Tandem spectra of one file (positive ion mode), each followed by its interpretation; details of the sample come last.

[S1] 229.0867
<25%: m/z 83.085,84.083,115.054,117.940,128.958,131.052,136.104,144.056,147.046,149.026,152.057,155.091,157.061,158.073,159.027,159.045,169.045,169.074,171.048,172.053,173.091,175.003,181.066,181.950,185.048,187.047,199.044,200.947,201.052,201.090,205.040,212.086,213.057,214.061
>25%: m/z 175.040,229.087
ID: Ion formula C14H13O3+; adduct and structure open. Retention time: 570 s.

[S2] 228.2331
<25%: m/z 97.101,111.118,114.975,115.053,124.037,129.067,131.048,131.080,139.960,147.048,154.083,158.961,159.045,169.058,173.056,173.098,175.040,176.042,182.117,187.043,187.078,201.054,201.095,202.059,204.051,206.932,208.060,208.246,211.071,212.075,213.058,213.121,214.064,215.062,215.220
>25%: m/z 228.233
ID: Ion formula probably C14H30NO+. This scan alone may not settle the call. Retention time: 570 s.

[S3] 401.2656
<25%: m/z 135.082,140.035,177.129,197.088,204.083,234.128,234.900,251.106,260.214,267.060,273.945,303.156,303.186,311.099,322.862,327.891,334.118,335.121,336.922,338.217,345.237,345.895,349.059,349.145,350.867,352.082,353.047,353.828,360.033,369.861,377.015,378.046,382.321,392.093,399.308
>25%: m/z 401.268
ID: Ion formula probably C23H38NaO4+. Another ion of the same compound would help confirm this. Retention time: 572 s.

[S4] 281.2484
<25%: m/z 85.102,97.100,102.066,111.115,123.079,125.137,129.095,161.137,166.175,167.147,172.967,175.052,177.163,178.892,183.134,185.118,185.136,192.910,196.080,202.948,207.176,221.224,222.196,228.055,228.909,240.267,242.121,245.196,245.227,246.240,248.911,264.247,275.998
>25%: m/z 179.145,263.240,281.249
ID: Ion formula C18H33O2+; adduct and structure open. Much of the strong signal is not assigned to this ion. Retention time: 574 s.

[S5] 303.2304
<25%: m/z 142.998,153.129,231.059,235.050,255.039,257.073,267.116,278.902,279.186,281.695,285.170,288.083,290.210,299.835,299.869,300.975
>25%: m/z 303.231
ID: Ion formula C18H32NaO2+; adduct and structure open. Another ion of the same compound would help confirm this. Retention time: 574 s.

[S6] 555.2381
<25%: m/z 131.051 [C9H7O+],191.036 [C10H7O4+],194.107,203.036 [C11H7O4+],204.041,215.042,215.068,217.051,217.087,243.103 [C15H15O3+],245.042,245.119,246.079,253.084,254.090,257.083 [C15H13O4+],267.072,295.096 [C18H15O4+],297.145,310.154,311.006,314.152,338.100,431.076,431.112 [C25H19O7+ (loss of C9H16)],451.818,489.185,498.304,499.115,499.173 [C30H27O7+ (loss of C4H8)],500.177
>25%: m/z 245.082 [C14H13O4+],313.146 [C19H21O4+],487.176 [C29H27O7+ (loss of C5H8)],488.180,555.236 [precursor]
ID: C34H35O7+; most likely C34H34O7 as [M+H]+. No structure assigned. (p = 0.89). Retention time: 575 s.

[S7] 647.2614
<25%: m/z 81.070 [C6H9+],172.977,204.168,229.951,231.056,254.117,258.281,268.070,322.877,326.144,361.159,363.790,375.201,403.273,404.194,413.841,417.893,421.189,423.896,465.735,474.226,476.061,484.273,498.802,551.191,558.205,561.180,570.353,576.719,578.190,598.971,601.506,643.583
>25%: m/z 402.180,403.189,647.262 [precursor]
ID: Ion formula probably C38H40NaO8+. This scan alone may not settle the call. (p = 0.81). Retention time: 575 s.

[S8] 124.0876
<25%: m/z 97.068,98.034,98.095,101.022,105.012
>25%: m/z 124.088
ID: Ion formula probably C6H10N3+. This scan alone may not settle the call. Retention time: 577 s.

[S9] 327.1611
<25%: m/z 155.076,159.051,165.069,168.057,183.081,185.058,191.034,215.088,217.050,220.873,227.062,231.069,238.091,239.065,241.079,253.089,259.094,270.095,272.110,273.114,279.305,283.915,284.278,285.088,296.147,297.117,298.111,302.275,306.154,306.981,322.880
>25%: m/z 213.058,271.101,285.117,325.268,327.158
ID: Ion formula C20H23O4+; adduct and structure open. This scan alone may not settle the call. Much of the strong signal is not assigned to this ion. Retention time: 578 s.

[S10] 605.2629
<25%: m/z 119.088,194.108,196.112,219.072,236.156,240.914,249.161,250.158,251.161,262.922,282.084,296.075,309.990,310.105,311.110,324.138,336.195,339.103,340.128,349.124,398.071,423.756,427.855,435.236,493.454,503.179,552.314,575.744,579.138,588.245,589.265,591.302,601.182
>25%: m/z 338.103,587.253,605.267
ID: Ranked ion formulas (unconfirmed): C35H38N2NaO6+ 0.22. Precursor loses H2O to 587.253. Retention time: 580 s.

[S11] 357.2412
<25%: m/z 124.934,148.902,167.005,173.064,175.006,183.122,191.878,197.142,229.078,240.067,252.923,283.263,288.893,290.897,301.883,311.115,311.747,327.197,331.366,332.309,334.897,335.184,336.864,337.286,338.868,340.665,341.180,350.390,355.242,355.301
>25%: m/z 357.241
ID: Ion formula probably C21H34NaO3+. Another ion of the same compound would help confirm this. Retention time: 581 s.

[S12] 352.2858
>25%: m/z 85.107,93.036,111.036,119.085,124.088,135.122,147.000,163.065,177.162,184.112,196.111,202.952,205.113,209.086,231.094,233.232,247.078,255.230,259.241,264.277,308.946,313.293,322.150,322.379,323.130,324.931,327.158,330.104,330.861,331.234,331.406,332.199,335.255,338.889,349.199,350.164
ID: Ion formula probably C21H38NO3+. Much of the strong signal is not assigned to this ion. Retention time: 585 s.

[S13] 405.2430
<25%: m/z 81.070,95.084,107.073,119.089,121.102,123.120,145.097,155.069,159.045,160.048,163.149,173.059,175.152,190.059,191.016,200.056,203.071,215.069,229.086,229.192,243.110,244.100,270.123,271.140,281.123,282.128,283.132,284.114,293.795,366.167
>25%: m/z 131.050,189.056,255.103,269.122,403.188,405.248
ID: Fragments with one fitting formula: 145.097 C6H13N2O2+, 121.102 C9H13+. Retention time: 592 s.

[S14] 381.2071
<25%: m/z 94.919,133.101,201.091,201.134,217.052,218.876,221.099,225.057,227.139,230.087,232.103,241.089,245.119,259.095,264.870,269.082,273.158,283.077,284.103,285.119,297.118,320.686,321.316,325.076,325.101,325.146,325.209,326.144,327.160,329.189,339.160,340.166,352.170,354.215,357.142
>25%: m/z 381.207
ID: Ion formula probably C24H29O4+. This scan alone may not settle the call. Retention time: 592 s.

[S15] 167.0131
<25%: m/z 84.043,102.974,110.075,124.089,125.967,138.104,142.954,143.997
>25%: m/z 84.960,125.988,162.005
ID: Reads as calcium adduct ion (CaC5H7N2O2+). (p = 0.89). Retention time: 593 s.

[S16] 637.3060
<25%: m/z 147.118 [C11H15+],148.126,163.018,175.011,187.014,189.166,203.062,239.048 [C11H12O4P+],295.117,319.086,338.031,355.034,393.085 [C15H23O8P2+],394.048,394.089,411.088,469.122,470.129,525.182 [C25H35O8P2+ (loss of C8H16)],526.180,581.137,582.246,583.244,634.918,635.289
>25%: m/z 337.024,581.242 [C29H43O8P2+ (loss of C4H8)],637.307 [precursor]
ID: Ion formula probably C33H51O8P2+. (p = 0.58). Retention time: 598 s.

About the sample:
Sample origin: Citrus sinensis
Instrument: maXis 4G
Preparation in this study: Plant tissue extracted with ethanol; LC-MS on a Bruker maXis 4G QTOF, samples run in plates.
This injection: strain: Hamlin; material: Leaf; health: Survivor; hlb disease rating: 1; genotype: rootstock: Swingle
Study: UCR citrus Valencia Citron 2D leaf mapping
